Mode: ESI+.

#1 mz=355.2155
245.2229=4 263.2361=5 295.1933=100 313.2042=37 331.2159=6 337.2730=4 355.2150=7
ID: Tentative formulas, best first: C17H31N4O2S+ (89% of fragment height). Losses from the precursor: C2H2O to 313.2042, C2H4O2 to 295.1933. RT = 2.3 min

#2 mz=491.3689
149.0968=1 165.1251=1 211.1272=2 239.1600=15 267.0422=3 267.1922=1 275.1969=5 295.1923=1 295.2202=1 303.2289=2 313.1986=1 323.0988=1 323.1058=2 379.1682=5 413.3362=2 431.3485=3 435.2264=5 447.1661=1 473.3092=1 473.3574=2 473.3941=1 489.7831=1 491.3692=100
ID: Losses from the precursor: H2O to 473.3574, C2H4O2 to 431.3485. RT = 2.3 min

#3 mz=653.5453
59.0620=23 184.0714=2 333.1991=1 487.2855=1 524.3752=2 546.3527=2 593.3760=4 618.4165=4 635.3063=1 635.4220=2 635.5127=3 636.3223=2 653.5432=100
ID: Composition C38H73N2O6+; not identified further. This ion alone may not settle the call. RT = 2.4 min

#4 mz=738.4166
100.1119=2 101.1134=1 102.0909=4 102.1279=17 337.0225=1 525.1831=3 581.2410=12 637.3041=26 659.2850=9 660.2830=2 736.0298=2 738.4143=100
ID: Low-mass fragments fit 102.1279 C6H16N+, 100.1119 C6H14N+. RT = 2.6 min

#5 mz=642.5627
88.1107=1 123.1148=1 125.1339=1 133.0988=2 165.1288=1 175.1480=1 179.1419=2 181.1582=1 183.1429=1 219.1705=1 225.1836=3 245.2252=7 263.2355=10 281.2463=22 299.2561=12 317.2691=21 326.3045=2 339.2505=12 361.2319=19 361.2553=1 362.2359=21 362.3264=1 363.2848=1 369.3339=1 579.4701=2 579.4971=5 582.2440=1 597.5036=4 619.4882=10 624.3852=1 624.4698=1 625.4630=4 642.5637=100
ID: Losses from the precursor: C2H7N to 597.5036. Low-mass fragments fit 88.1107 C5H14N+. RT = 3.0 min

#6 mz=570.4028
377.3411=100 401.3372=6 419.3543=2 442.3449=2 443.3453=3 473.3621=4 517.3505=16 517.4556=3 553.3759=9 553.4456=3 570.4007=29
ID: Tentatively CCCCCCCCCCCCCCCCCCCc1cc(O)cc(OC2OC(C(=O)O)C(O)C(O)C2O)c1 or a related isomer (C31H52O8, [M+NH4]+). RT = 3.0 min.
Peaks:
377.3411 = C25H45O2+
517.3505 = C31H49O6+ (2 H2O + NH3 lost)
553.3759 = C31H53O8+ (NH3 lost)
570.4007 = C31H56NO8+ precursor
Candidates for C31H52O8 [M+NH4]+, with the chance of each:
CCCCCCCCCCCCCCCCCCCc1cc(O)cc(OC2OC(C(=O)O)C(O)C(O)C2O)c1: 69%
not listed: 31%

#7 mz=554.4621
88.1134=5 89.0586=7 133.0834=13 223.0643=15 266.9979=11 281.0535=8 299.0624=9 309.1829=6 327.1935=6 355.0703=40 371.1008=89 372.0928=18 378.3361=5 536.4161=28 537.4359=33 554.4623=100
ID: Likely siloxane background ion. RT = 3.1 min

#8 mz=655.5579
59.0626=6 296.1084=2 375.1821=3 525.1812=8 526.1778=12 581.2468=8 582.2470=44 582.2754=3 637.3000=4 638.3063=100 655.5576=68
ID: Tentative composition C38H75N2O6+. This ion alone may not settle the call. Some main peaks are unassigned, so the spectrum may be mixed. RT = 3.1 min

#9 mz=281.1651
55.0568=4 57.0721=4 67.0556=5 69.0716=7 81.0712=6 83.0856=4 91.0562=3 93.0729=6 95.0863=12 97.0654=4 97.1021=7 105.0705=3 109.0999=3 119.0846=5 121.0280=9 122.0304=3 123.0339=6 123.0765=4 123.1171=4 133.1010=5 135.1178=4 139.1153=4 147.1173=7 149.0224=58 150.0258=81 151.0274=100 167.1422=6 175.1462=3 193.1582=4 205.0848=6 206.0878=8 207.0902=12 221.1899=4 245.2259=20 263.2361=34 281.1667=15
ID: Low-mass fragments fit 147.1173 C11H15+, 133.1010 C10H13+, 97.1021 C7H13+, 95.0863 C7H11+. RT = 3.1 min

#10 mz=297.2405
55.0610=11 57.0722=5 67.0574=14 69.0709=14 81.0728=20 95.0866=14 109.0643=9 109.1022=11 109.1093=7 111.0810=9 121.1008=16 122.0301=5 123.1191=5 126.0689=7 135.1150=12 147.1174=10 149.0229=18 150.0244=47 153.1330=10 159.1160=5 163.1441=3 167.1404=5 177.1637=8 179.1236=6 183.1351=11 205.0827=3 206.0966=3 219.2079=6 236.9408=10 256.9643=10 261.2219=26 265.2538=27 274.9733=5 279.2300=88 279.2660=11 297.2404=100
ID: Tentative composition C18H33O3+. RT = 3.1 min

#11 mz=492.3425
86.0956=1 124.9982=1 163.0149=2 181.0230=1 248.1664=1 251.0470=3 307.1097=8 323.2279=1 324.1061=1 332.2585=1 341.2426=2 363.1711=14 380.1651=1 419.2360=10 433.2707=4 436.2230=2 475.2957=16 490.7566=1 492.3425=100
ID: Losses from the precursor: C3H9N to 433.2707. Low-mass fragments fit 86.0956 C5H12N+. RT = 3.2 min

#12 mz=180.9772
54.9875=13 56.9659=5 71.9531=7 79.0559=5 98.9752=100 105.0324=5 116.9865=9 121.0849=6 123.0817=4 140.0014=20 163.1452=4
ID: Likely inorganic or metal-containing ion. RT = 3.4 min

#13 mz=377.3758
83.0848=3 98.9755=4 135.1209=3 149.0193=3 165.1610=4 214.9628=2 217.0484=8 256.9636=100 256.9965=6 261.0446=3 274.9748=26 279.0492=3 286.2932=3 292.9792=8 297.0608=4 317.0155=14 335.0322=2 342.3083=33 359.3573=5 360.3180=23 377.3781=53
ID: Tentative composition C26H49O+. This ion alone may not settle the call. Some main peaks are unassigned, so the spectrum may be mixed. RT = 3.7 min

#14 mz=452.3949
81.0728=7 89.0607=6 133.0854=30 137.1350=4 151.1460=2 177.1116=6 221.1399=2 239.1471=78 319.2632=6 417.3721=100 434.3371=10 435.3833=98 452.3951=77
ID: Tentative composition C24H54NO6+. RT = 3.9 min

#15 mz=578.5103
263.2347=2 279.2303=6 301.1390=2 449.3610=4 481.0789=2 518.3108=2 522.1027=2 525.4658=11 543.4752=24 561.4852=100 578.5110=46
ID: Ion C36H68NO4+, likely [M+NH4]+ of C36H64O4; structure open. Likely class: Fatty Acyls. RT = 4.6 min.
Peaks:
279.2303 = C18H31O2+
525.4658 = C36H61O2+ (2 H2O + NH3 lost)
543.4752 = C36H63O3+ (H2O + NH3 lost)
561.4852 = C36H65O4+ (NH3 lost)
578.5110 = C36H68NO4+ precursor
Candidates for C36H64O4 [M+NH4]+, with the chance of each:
CCCCCCC1C=CC(CCCCCCCC(=O)O)C(C=CCCCCCCCC(=O)O)C1CCCCCC: 30%
CCCCCC=CCC1C(CCCCCC)C=CC(CCCCCCCC(=O)O)C1CCCCCCCC(=O)O: 13%
CCCCCC1C=CC(CCCCCCCCC(=O)O)C(C=CCCCCCCCCC(=O)O)C1CCCCC: 9%
not listed: 48%

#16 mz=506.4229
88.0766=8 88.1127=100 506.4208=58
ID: Tentative formulas, best first: C31H56NO4+ (89% of fragment height). Low-mass fragments fit 88.1127 C5H14N+, 88.0766 C4H10NO+. RT = 4.9 min

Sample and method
Organism: Homo sapiens
Preparation in this study: Serum lipid extraction.
Sample: method: LC-QTOF positive mode; material: serum; clinical group: benign multiple sclerosis
Title: Metabolomics Workbench ST000688 - GNPS - Biomarkers for different types of Multiple Scelerosis (MS) (BMS vs SPMS lipidomics)
Tags: Metabolomics Workbench, ST000688, MS analysis
MassIVE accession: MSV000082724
